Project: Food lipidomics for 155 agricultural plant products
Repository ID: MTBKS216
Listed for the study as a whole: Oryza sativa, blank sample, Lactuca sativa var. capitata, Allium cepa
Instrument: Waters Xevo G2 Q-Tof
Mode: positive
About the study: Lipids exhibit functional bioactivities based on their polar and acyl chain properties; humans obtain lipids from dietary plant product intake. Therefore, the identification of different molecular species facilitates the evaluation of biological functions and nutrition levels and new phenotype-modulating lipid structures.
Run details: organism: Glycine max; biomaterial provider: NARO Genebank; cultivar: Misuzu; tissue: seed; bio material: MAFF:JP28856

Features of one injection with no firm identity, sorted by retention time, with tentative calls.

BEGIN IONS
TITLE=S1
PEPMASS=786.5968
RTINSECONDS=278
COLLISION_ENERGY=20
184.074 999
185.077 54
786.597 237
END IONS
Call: Tentative composition C44H85NO8P+. Likely class: Glycerophospholipids.
Annotated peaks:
184.074 C5H15NO4P+
786.597 C44H85NO8P+ (precursor)

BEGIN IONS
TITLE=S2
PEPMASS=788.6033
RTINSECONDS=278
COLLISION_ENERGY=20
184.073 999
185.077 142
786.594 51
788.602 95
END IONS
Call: Composition C44H85NO8P+; not identified further. The selected precursor is its M+2 isotope peak.

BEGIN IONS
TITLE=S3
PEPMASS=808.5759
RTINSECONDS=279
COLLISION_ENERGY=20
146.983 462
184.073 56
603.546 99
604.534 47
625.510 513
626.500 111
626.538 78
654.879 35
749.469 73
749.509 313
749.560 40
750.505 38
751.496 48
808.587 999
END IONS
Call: Tentative composition C44H84NNaO8P+.
Annotated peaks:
146.983 C4H4O4P+
604.534 C38H70NO4+
749.509 C41H75NaO8P+
750.505 C40H74NNaO8P+
808.587 C44H84NNaO8P+ (precursor)

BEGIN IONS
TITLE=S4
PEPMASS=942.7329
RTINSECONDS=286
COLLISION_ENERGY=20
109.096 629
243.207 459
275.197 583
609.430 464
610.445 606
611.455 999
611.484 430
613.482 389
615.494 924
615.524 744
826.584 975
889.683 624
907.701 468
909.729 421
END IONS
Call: Tentative composition C55H101NNaO9+. Another ion of the same compound would help confirm this.
Annotated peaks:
275.197 C16H28NaO2+
609.430 C33H62NaO8+
610.445 C36H61NNaO5+
611.484 C34H68NaO7+
615.494 C37H68NaO5+

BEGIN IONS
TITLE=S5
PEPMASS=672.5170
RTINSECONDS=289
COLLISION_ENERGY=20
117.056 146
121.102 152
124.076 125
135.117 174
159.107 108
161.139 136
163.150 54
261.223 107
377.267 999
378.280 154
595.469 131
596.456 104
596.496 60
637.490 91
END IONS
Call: Tentative composition C41H70NO6+.
Annotated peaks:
117.056 C5H9O3+
121.102 C9H13+
135.117 C10H15+
261.223 C18H29O+
377.267 C23H37O4+
595.469 C39H63O4+

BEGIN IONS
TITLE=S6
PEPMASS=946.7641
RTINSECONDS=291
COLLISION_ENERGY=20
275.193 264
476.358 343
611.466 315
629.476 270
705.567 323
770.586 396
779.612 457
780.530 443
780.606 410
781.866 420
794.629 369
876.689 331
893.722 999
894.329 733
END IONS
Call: Composition C57H104NO9+; not identified further. This scan alone may not settle the call.
Annotated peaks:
476.358 C25H50NO7+
629.476 C39H65O6+
705.567 C43H77O7+
780.606 C45H82NO9+
876.689 C52H94NO9+
893.722 C57H97O7+

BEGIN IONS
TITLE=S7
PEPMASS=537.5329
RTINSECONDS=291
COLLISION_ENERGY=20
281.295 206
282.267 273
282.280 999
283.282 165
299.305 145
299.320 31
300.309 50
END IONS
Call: [M+H]+ of C34H68N2O2; a weak lead is N-[2-(hexadecanoylamino)ethyl]hexadecanamide, CCCCCCCCCCCCCCCC(=O)NCCNC(=O)CCCCCCCCCCCCCCC or something close to it.
Candidates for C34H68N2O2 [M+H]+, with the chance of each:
N-[2-(hexadecanoylamino)ethyl]hexadecanamide, CCCCCCCCCCCCCCCC(=O)NCCNC(=O)CCCCCCCCCCCCCCC (67%)
something else (33%)
Annotated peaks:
281.295 C18H37N2+
282.280 C18H36NO+
299.305 C18H39N2O+

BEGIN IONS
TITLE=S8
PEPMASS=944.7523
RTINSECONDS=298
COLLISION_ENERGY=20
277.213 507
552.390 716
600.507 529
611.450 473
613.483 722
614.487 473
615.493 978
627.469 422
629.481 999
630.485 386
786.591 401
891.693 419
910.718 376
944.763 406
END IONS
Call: Tentative composition C57H102NO9+.
Annotated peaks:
552.390 C31H54NO7+
611.450 C35H63O8+
613.483 C39H65O5+
629.481 C39H65O6+
786.591 C47H80NO8+
910.718 C56H96NO8+
944.763 C57H102NO9+ (precursor)

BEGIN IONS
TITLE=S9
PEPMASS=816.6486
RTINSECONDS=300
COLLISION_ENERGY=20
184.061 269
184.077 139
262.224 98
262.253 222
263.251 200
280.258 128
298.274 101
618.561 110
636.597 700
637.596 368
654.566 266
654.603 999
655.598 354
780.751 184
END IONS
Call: Likely the lipid HexCer 40:1;O4 (C46H89NO10, [M+H]+). This scan alone may not settle the call.
Annotated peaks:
184.061 C8H10NO4+
184.077 C12H10NO+
262.253 C18H32N+
298.274 C18H36NO2+
636.597 C40H78NO4+
637.596 C44H77O2+
654.566 C39H76NO6+
654.603 C40H80NO5+

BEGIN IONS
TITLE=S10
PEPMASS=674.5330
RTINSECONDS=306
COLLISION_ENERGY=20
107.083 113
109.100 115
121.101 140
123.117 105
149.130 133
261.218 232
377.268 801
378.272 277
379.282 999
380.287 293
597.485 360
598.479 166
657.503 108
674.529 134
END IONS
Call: Tentative composition C41H72NO6+.
Annotated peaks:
109.100 C8H13+
121.101 C9H13+
123.117 C9H15+
377.268 C23H37O4+
379.282 C23H39O4+
597.485 C39H65O4+
674.529 C41H72NO6+ (precursor)

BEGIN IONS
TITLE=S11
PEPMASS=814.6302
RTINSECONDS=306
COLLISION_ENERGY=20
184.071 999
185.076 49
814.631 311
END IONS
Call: Composition C46H89NO8P+; not identified further. This scan alone may not settle the call.

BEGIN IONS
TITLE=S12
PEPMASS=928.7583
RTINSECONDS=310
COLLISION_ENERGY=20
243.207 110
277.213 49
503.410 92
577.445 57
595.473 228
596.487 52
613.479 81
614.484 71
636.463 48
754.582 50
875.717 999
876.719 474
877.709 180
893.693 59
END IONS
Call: Tentative composition C57H102NO8+.
Annotated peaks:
503.410 C32H55O4+
577.445 C35H61O6+
595.473 C39H63O4+
596.487 C35H66NO6+
613.479 C39H65O5+
614.484 C38H64NO5+
875.717 C57H95O6+

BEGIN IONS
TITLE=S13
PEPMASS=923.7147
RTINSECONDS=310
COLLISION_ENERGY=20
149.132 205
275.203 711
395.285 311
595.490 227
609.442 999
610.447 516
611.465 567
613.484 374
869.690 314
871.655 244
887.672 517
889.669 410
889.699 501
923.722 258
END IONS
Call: Tentative composition C57H96NO8+. The selected precursor is its M+1 isotope peak.

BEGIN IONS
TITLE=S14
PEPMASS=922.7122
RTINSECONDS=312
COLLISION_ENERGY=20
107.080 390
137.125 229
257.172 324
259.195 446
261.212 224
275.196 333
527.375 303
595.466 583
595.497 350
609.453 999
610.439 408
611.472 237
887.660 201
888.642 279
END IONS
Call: Composition C57H96NO8+; not identified further. This scan alone may not settle the call.
Annotated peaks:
527.375 C33H51O5+
609.453 C39H61O5+
611.472 C39H63O5+

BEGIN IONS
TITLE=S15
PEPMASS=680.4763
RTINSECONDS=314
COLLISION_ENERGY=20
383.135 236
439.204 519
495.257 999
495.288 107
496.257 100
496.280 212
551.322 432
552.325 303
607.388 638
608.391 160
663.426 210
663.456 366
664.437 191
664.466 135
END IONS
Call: Tentative composition C42H67NO4P+.

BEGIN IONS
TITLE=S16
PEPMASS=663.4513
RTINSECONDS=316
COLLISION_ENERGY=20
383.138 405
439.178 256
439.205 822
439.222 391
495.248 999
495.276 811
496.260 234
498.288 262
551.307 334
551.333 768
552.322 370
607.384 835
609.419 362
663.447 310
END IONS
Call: Tentative composition C42H64O4P+. Much of the strong signal is not assigned to this ion.

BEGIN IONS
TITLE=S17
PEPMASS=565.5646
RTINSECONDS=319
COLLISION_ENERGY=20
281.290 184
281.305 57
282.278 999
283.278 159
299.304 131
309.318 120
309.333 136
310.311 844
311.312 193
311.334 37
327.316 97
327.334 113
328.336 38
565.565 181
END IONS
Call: [M+H]+ of C36H72N2O2; probably N-[2-(hexadecanoylamino)ethyl]octadecanamide, CCCCCCCCCCCCCCCCCC(=O)NCCNC(=O)CCCCCCCCCCCCCCC or a near isomer.
Candidates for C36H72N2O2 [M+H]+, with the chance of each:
N-[2-(hexadecanoylamino)ethyl]octadecanamide, CCCCCCCCCCCCCCCCCC(=O)NCCNC(=O)CCCCCCCCCCCCCCC (72%)
something else (28%)
Annotated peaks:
282.278 C18H36NO+
299.304 C18H39N2O+
309.318 C21H41O+
310.311 C20H40NO+
565.565 C36H73N2O2+ (precursor)

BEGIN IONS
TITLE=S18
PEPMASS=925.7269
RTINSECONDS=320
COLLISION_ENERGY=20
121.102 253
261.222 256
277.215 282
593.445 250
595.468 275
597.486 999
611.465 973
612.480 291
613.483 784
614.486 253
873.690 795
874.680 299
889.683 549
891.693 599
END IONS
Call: Composition C57H98NO8+; not identified further. The selected precursor is its M+1 isotope peak.

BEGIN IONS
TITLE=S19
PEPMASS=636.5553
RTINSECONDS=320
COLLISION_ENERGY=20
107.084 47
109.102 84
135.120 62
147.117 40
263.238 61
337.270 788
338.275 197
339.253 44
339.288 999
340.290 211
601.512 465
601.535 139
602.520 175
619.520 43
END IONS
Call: Composition C39H74NO5+; not identified further.

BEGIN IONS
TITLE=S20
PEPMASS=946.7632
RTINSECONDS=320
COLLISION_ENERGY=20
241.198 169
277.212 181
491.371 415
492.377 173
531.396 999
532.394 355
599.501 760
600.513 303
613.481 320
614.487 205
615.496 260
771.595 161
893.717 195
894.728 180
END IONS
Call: Tentative composition C57H104NO9+. This scan alone may not settle the call.
Annotated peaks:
599.501 C39H67O4+
613.481 C39H65O5+
615.496 C39H67O5+

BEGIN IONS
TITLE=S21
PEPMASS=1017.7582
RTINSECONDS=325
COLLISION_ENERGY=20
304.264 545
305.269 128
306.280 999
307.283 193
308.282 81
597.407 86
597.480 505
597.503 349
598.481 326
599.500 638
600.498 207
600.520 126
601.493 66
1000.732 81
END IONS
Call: Likely formula C59H102NO9P ([M+NH4]+, ion C59H106N2O9P+).
Candidates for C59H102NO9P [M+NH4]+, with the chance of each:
CCC=CCC=CCC=CCCCCCCCC(=O)OCC(COP(=O)(O)OCCNC(=O)CCCCCCCC=CCC=CCCCCC)OC(=O)CCCCCCCC=CCC=CCCCCC (23%)
something else (77%)
Annotated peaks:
304.264 C20H34NO+
306.280 C20H36NO+
600.498 C38H66NO4+
600.520 C35H70NO6+
1000.732 C59H103NO9P+

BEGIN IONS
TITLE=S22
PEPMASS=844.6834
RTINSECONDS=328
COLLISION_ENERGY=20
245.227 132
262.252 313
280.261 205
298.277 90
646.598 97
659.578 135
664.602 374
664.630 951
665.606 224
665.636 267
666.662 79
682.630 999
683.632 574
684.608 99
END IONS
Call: Likely formula C48H93NO10 ([M+H]+, ion C48H94NO10+).
Annotated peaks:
245.227 C18H29+
262.252 C18H32N+
298.277 C18H36NO2+
646.598 C38H80NO6+
664.602 C45H78NO2+
664.630 C42H82NO4+
665.606 C42H81O5+
683.632 C46H83O3+

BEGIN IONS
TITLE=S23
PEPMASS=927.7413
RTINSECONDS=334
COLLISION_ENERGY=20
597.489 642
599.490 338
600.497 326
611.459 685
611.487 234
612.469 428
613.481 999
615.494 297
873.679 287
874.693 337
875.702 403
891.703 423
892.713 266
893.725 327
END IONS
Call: Tentative composition C61H99O6+. This scan alone may not settle the call.

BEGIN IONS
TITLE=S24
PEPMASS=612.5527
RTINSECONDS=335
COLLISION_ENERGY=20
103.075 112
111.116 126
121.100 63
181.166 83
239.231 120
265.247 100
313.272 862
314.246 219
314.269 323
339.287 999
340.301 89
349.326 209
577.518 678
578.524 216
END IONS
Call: Composition C37H74NO5+; not identified further. Likely class: Glycerolipids.
Annotated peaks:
103.075 C5H11O2+
313.272 C19H37O3+
314.269 C18H36NO3+
577.518 C37H69O4+

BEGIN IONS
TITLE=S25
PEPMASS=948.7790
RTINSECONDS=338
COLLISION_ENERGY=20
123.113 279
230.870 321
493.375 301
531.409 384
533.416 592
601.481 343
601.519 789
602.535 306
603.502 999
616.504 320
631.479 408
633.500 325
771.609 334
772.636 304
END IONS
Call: Tentative composition C57H106NO9+. This scan alone may not settle the call.
Annotated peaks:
493.375 C26H53O8+
531.409 C33H55O5+
601.481 C38H65O5+
601.519 C39H69O4+
602.535 C35H72NO6+
603.502 C38H67O5+
631.479 C35H67O9+
772.636 C44H86NO9+

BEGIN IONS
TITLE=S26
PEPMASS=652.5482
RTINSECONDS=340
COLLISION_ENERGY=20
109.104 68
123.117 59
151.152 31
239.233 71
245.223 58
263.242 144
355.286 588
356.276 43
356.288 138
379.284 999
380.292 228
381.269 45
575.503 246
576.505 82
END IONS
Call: Tentative composition C39H74NO6+.
Annotated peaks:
123.117 C9H15+
355.286 C21H39O4+
379.284 C23H39O4+
575.503 C37H67O4+

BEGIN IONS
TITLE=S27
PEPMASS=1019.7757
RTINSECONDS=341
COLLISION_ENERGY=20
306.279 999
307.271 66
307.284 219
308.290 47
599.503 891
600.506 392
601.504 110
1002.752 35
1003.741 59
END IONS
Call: Likely formula C59H104NO9P ([M+NH4]+, ion C59H108N2O9P+). Likely class: Glycerophospholipids.
Candidates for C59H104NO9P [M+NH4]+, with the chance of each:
CCCCCC=CCC=CCCCCCCCC(=O)NCCOP(=O)(O)OCC(COC(=O)CCCCCCCC=CCC=CCCCCC)OC(=O)CCCCCCCC=CCC=CCCCCC (30%)
CCCC=CCC=CCCCCCCCC(=O)OCC(COP(=O)(O)OCCNC(=O)CCCCCCCC=CCC=CCCCCC)OC(=O)CCCCCCCCCC=CCC=CCCCCC (3%)
CCCCCC=CCC=CCC=CCCCCCCC(=O)OCC(COP(=O)(O)OCCNC(=O)CCCCCCCC=CCC=CCCCCC)OC(=O)CCCCC=CCCCCCCCCC (3%)
something else (64%)
Annotated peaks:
306.279 C20H36NO+

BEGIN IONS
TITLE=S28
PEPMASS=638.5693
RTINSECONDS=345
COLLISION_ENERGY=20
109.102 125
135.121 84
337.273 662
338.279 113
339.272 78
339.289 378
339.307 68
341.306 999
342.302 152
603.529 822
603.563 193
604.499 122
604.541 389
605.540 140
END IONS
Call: Tentative composition C39H76NO5+.
Annotated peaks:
109.102 C8H13+
337.273 C21H37O3+
339.289 C21H39O3+
339.307 C25H39+
341.306 C21H41O3+
342.302 C20H40NO3+

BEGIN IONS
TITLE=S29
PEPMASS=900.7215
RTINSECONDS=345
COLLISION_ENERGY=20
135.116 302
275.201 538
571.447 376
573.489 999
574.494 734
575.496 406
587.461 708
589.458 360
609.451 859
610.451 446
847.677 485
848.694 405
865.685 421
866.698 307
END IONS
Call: Losses from the precursor: H2O + NH3 to 865.685. No confident formula. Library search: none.
